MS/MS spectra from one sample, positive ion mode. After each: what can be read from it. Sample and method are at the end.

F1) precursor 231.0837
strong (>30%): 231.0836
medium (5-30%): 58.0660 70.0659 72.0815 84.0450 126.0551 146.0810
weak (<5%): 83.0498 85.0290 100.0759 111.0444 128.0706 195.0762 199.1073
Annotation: Small ions: 126.0551 C6H8NO2+, 100.0759 C5H10NO+. No formula scored well. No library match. Eluted at 69 s.

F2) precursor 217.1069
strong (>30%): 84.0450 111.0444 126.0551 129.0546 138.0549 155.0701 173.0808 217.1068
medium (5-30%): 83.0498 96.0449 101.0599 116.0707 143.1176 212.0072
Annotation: Small ions: 111.0444 C6H7O2+, 101.0599 C5H9O2+, 96.0449 C5H6NO+, 84.0450 C4H6NO+, 83.0498 C5H7O+. Often a marker: 84.0450 (glutamate or glutamine fragment); isomers are possible. No formula scored well. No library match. Eluted at 70 s.

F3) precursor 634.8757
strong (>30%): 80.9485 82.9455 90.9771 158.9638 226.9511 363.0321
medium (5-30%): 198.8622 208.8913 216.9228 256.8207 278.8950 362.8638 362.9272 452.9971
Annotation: Reads as inorganic or metal-containing ion. Estimated probability 0.80. Eluted at 60 s.

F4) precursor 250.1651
strong (>30%): 104.1074 [C5H14NO+] 250.1648 [C11H24NO5+ (precursor)]
medium (5-30%): 80.9486
weak (<5%): 58.0659 [C3H8N+] 60.0817 [C3H10N+] 82.9456 86.0607 [C4H8NO+] 87.0446 [C4H7O2+] 88.0764 99.0447 105.1105 110.0604 [C6H8NO+] 176.0917 [C7H14NO4+ (C4H10O lost)] 232.1171
Annotation: Best ion formula, uncertain: C11H24NO5+. Estimated probability 0.55. Eluted at 62 s.
Candidates for C11H24NO5 [M]+, with the chance of each: 13% CC1OC(OCC[N+](C)(C)C)C(O)C(O)C1O (in silico); 87% not listed

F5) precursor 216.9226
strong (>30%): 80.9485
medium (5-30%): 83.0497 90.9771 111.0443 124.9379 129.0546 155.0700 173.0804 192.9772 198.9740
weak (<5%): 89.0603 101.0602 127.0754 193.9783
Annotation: Likely salt cluster ion: C2H2O4ClNa4+. Estimated probability 0.97. Eluted at 61 s.

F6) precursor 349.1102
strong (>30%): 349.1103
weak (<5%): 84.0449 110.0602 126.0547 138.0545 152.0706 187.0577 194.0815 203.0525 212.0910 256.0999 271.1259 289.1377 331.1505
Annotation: Neutral losses: C6H10O4 to 203.0525, C6H10O5 to 187.0577. Small ions: 110.0602 C6H8NO+, 84.0449 C4H6NO+. Often a marker: 84.0449 (glutamate or glutamine fragment); isomers are possible. No formula scored well. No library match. Eluted at 67 s.

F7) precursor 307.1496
strong (>30%): 164.9201 307.1499 [C12H23N2O7+ (precursor)]
medium (5-30%): 58.0660 [C3H8N+] 60.0452 [C2H6NO+] 74.0608 [C3H8NO+] 134.0600 [C8H8NO+] 135.0439 [C8H7O2+] 152.0701 [C8H10NO2+] 193.0967 194.0810 [C10H12NO3+] 235.1077 [C12H15N2O3+ (H8O4 lost)] 253.1179 271.1282 289.1391
Annotation: Ion C12H23N2O7+, likely [M+H]+ of C12H22N2O7; structure open. Estimated probability 0.96. Eluted at 66 s.

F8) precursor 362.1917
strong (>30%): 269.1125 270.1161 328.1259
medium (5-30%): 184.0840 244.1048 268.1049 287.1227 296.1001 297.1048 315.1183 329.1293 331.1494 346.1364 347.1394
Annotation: Likely calcium adduct ion: CaC15H34N2O3S+. Estimated probability 0.67. Eluted at 69 s.

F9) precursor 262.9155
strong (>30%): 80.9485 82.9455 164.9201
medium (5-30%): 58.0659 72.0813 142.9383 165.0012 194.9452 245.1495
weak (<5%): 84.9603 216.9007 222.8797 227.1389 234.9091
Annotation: Small ions: 58.0659 C3H8N+. No formula scored well. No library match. Eluted at 61 s.

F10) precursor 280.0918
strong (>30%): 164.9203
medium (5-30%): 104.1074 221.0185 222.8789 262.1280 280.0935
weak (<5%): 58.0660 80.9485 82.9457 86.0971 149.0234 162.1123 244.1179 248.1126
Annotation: Composition C8H20NNaO6P+; not identified further. This scan alone may not settle the call. Much of the strong signal is not assigned to this ion. Eluted at 62 s.

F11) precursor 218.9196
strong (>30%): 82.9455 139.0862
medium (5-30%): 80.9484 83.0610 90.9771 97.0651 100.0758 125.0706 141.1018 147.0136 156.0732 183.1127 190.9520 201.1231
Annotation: No formula scored well. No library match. Eluted at 61 s.

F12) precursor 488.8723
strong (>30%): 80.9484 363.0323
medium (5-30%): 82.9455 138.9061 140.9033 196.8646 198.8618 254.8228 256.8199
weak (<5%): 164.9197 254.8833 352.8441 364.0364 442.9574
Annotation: Reads as inorganic or metal-containing ion. Estimated probability 0.80. Eluted at 60 s.

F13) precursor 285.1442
strong (>30%): 285.1448 [C13H21N2O5+ (precursor)]
medium (5-30%): 197.0918 [C9H13N2O3+ (C4H8O2 lost)] 224.1152 225.1231 239.1028 [C11H15N2O4+ (C2H6O lost)] 239.1393 [C12H19N2O3+ (CH2O2 lost)] 252.1101 270.1214 [C12H18N2O5+•]
weak (<5%): 164.9202 195.1125 [C10H15N2O2+ (C3H6O3 lost)] 210.0803 226.1306 253.1156 271.1245
Annotation: [M+H]+ of C13H20N2O5, probably Palythene, CC=CNC1=C(OC)C(=NCC(=O)O)CC(O)(CO)C1. Likely class: Carboxylic acids and derivatives. Estimated probability 0.75. Eluted at 68 s.
Candidates for C13H20N2O5 [M+H]+, with the chance of each: 75% Palythene, CC=CNC1=C(OC)C(=NCC(=O)O)CC(O)(CO)C1; 25% not listed

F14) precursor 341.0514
strong (>30%): 115.0368 [C3H8NaO3+] 164.9201 341.0508 [C9H18NaO10S+ (precursor)]
medium (5-30%): 149.0208 212.9823 222.8783 230.9934 249.0039 [C6H10NaO7S+ (C3H8O3 lost)]
weak (<5%): 80.9486 117.0549 175.0453 224.8764 281.0176 322.1494
Annotation: [M+Na]+ of C9H18O10S; a weak lead is O=S(=O)(O)CC1OC(OCC(O)CO)C(O)C(O)C1O or something close to it. Likely class: Glycerolipids. Estimated probability 0.67. Eluted at 63 s.
Candidates for C9H18O10S [M+Na]+, with the chance of each: 67% O=S(=O)(O)CC1OC(OCC(O)CO)C(O)C(O)C1O; 13% O=S(=O)(O)CC1OC(OC(CO)CO)C(O)C(O)C1O; 20% not listed

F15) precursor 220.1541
strong (>30%): 220.1540 [C10H22NO4+ (precursor)]
medium (5-30%): 55.0551 [C4H7+] 60.0816 [C3H10N+] 83.0498 [C5H7O+] 85.0290 [C4H5O2+] 101.0601 [C5H9O2+] 197.9915
weak (<5%): 59.0500 [C3H7O+] 99.0445 [C5H7O2+] 100.0247 115.0756 [C6H11O2+] 179.9807 187.1075 188.1276
Annotation: Best ion formula, uncertain: C10H22NO4+. Estimated probability 0.89. Eluted at 67 s.

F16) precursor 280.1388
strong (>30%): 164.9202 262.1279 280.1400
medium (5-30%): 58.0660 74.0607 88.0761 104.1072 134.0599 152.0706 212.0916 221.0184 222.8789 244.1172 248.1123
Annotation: Best ion formula, uncertain: C11H22NO7+. This scan alone may not settle the call. Eluted at 65 s.

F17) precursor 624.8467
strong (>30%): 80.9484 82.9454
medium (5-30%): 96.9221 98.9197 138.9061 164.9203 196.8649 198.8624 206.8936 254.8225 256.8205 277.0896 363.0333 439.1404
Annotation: Reads as inorganic or metal-containing ion. Estimated probability 0.80. Eluted at 61 s.

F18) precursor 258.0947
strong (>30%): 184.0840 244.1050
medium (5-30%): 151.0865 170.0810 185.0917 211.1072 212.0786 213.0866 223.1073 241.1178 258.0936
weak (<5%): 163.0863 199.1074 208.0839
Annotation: Best ion formula, uncertain: C9H17NNaO6+. Another ion of the same compound would help confirm this. Much of the strong signal is not assigned to this ion. Eluted at 66 s.

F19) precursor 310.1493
strong (>30%): 130.0862 [C6H12NO2+] 292.1384 310.1491 [C12H24NO8+ (precursor)]
medium (5-30%): 58.0660 [C3H8N+] 74.0608 [C3H8NO+] 87.0446 [C4H7O2+] 98.0605 [C5H8NO+] 116.0708 [C5H10NO2+] 131.0701 [C6H11O3+] 190.1075 [C8H16NO4+] 260.1126 [C11H18NO6+ (CH6O2 lost)] 274.1277 278.1230 293.1422
Annotation: Ion C12H24NO8+, likely [M+H]+ of C12H23NO8; structure open. Estimated probability 0.98. Eluted at 64 s.

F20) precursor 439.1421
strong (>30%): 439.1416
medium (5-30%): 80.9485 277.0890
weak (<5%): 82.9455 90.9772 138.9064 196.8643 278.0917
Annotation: Ion C15H28NaO13+, likely [M+Na]+ of C15H28O13; structure open. Eluted at 60 s.

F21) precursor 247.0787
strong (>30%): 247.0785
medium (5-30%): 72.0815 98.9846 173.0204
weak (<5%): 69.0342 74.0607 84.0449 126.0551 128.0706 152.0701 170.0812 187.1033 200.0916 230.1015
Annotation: Small ions: 84.0449 C4H6NO+, 69.0342 C4H5O+. Often a marker: 84.0449 (glutamate or glutamine fragment); isomers are possible. No formula scored well. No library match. Eluted at 68 s.

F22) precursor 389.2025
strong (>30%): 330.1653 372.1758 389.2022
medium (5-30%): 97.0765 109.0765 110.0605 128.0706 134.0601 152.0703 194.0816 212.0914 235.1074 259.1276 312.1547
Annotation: Neutral losses: NH3 to 372.1758. Small ions: 110.0605 C6H8NO+, 109.0765 C6H9N2+, 97.0765 C5H9N2+. No formula scored well. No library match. Eluted at 70 s.

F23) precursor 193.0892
strong (>30%): 131.0702 [C6H11O3+ (C2H6S lost)] 174.1487
medium (5-30%): 57.0343 [C3H5O+] 59.0500 [C3H7O+] 61.0293 [C2H5O2+] 71.0499 [C4H7O+] 74.0608 98.0968 103.0393 [C4H7O3+ (C4H10S lost)] 113.0600 [C6H9O2+ (C2H8OS lost)] 116.1071 118.0864 156.1382 175.1521
Annotation: Ion C8H17O3S+, likely [M]+ of C8H17O3S; structure open. Estimated probability 0.86. Eluted at 68 s.

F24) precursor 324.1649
strong (>30%): 306.1540 324.1650 [C13H26NO8+ (precursor)]
medium (5-30%): 58.0660 [C3H8N+] 74.0608 [C3H8NO+] 87.0446 [C4H7O2+] 88.0763 [C4H10NO+] 98.0605 [C5H8NO+] 118.0864 [C5H12NO2+] 130.0862 [C6H12NO2+] 144.1015 [C7H14NO2+] 160.0967 [C7H14NO3+] 204.1227 288.1441 [C13H22NO6+ (2 H2O lost)] 292.1385
Annotation: Ion C13H26NO8+, likely [M+H]+ of C13H25NO8; structure open. Estimated probability 0.85. Eluted at 66 s.

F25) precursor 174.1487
strong (>30%): 84.0450 [C4H6NO+ (C5H14O lost)] 88.0762 [C4H10NO+ (C5H10O lost)] 116.0708 [C5H10NO2+ (C4H10 lost)] 174.1487 [C9H20NO2+ (precursor)]
medium (5-30%): 61.0115 71.0499 [C4H7O+] 98.0605 98.0969 [C6H12N+ (C3H8O2 lost)] 100.0761 [C5H10NO+ (C4H10O lost)] 102.0554 [C4H8NO2+ (C5H12 lost)] 112.0760 [C6H10NO+ (C3H10O lost)] 114.0552 114.0916 [C6H12NO+ (C3H8O lost)] 156.1381 [C9H18NO+ (H2O lost)]
Annotation: Composition C9H20NO2+; not identified further. This scan alone may not settle the call. Estimated probability 0.94. Eluted at 67 s.

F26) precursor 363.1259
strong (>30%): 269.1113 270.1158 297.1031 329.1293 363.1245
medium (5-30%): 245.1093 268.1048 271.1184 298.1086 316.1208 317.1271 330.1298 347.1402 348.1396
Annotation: No formula scored well. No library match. Eluted at 69 s.

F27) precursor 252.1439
strong (>30%): 104.1073 [C5H14NO+] 252.1438 [C10H22NO6+ (precursor)]
medium (5-30%): 132.1017 [C6H14NO2+]
weak (<5%): 58.0658 60.0816 73.0291 80.9484 82.9455 85.0289 86.0970 87.0445 103.0394 105.1105 228.9235
Annotation: Ion C10H22NO6+, likely [M]+ of C10H22NO6; structure open. Estimated probability 0.78. Eluted at 64 s.
Candidates for C10H22NO6 [M]+, with the chance of each: 20% C[N+](C)(C)CCOC(=O)C(O)C(O)C(O)CO (in silico); 80% not listed

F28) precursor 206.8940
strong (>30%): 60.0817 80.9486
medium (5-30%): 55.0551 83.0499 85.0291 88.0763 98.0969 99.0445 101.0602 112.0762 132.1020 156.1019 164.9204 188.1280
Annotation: Likely salt cluster ion: CHO2Cl2Na4+. Estimated probability 0.92. Eluted at 62 s.

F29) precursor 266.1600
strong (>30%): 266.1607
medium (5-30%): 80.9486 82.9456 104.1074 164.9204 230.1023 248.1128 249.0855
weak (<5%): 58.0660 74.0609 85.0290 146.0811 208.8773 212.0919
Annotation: Best ion formula, uncertain: C11H24NO6+. The call may need more than this one scan. Eluted at 62 s.

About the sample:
Listed for the study as a whole: Synechococcus, environmental samples
Mass spectrometer: Q Exactive
Method: Pos mode, MS2
Data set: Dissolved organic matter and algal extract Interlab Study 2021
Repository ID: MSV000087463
